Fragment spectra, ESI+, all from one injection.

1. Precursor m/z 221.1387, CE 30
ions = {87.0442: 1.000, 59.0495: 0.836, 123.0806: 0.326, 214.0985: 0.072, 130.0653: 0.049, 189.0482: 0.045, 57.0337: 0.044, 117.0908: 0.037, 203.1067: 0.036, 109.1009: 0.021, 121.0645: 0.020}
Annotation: Ion C10H21O5+, likely [M+H]+ of C10H20O5; structure open. Confidence 0.84. It comes off at 60 s.
Fragment ions: m/z 123.0806 C8H11O+ loss of C2H10O4 | m/z 87.0442 C4H7O2+ loss of C6H14O3 | m/z 59.0495 C3H7O+ loss of C7H14O4 | m/z 57.0337 C3H5O+ loss of C7H16O4

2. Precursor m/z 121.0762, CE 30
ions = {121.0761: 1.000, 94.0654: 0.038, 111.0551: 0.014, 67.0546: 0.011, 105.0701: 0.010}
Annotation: Ion C7H9N2+, likely [M+H]+ of C7H8N2; structure open. Confidence 0.79. It comes off at 60 s.
Ranked candidates for C7H8N2 [M+H]+: 2-methyl-5-vinylpyrazine, C=Cc1cnc(C)cn1 11% | something else 89%
Fragment ions: m/z 121.0761 C7H9N2+ (precursor) | m/z 94.0654 C6H8N+ loss of HCN | m/z 67.0546 C5H7+ loss of C2H2N2

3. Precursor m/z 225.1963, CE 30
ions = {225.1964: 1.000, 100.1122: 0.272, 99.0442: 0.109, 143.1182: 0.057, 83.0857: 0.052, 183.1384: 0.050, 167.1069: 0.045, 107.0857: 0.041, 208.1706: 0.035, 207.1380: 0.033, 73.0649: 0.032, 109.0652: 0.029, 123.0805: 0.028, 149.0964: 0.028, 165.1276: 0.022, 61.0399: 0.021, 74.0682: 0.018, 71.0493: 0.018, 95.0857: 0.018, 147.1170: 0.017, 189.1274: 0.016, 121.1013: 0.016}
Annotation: Tentatively Dicyclohexylurea, O=C(NC1CCCCC1)NC1CCCCC1 (C13H24N2O, [M+H]+). Confidence 0.67. It comes off at 60 s.
Ranked candidates for C13H24N2O [M+H]+: Dicyclohexylurea, O=C(NC1CCCCC1)NC1CCCCC1 67% | something else 33%
Fragment ions: m/z 225.1964 C13H25N2O+ (precursor) | m/z 208.1706 C13H22NO+ loss of NH3 | m/z 165.1276 C11H17O+ loss of C2H8N2 | m/z 147.1170 C11H15+ loss of C2H10N2O | m/z 143.1182 C7H15N2O+ loss of C6H10 | m/z 123.0805 C8H11O+ loss of C5H14N2 | m/z 121.1013 C9H13+ loss of C4H12N2O | m/z 109.0652 C7H9O+ loss of C6H16N2 | m/z 107.0857 C8H11+ loss of C5H14N2O | m/z 100.1122 C6H14N+ loss of C7H11NO | m/z 95.0857 C7H11+ loss of C6H14N2O | m/z 83.0857 C6H11+ loss of C7H14N2O | m/z 73.0649 C4H9O+ loss of C9H16N2 | m/z 71.0493 C4H7O+ loss of C9H18N2

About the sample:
Species: Arabidopsis thaliana
Mass spectrometer: Thermo Q Exactive HF hybrid Orbitrap
Method: HILIC amide, positive mode
Material: plant tissue
Title: Arabidopsis Nit1 knockout metabolomics
